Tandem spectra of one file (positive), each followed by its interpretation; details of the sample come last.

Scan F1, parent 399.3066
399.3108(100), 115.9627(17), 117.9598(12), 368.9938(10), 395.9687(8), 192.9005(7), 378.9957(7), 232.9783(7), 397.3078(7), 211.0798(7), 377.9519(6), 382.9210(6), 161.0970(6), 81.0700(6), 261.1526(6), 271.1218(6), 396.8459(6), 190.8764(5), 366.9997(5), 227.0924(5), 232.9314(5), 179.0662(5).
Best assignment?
Not annotated. RT = 9.4 min

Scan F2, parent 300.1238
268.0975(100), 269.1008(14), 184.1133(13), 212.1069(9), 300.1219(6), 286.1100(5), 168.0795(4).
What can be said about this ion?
Neutral losses: CH4O to 268.0975. Tentative formulas, best first: C17H18NO4+ 0.48. RT = 4.4 min

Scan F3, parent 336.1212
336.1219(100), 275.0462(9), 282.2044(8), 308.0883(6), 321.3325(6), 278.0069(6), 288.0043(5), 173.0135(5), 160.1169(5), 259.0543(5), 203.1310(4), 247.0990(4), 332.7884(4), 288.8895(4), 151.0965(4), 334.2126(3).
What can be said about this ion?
Neutral losses: C2H4 to 308.0883. The ion is C18H19NNaO4+. This ion alone may not settle the call. RT = 4.8 min

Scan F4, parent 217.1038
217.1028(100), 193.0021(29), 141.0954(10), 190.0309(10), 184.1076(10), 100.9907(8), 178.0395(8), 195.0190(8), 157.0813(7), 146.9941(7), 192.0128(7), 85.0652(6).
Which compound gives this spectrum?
Neutral losses: C2H4O2 to 157.0813. RT = 3.5 min
